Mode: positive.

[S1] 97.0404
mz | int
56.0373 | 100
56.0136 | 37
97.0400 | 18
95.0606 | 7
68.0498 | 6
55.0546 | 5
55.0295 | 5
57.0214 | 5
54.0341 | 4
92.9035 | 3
Unknown. Elutes at 17.3 min.

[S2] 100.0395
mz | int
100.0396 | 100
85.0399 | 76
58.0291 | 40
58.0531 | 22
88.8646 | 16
Ion formula probably C4H6NO2+. Elutes at 17.3 min.

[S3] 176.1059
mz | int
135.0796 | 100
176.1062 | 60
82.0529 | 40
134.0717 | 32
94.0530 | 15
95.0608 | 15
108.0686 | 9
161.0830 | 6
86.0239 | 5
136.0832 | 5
Unassigned. Elutes at 17.3 min.

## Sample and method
Run type: pooled QC
Method: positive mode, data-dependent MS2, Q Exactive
Title: Metabolomics Workbench ST000288 - GNPS - Metabolomic profiling of AML Cell Lines
Accession: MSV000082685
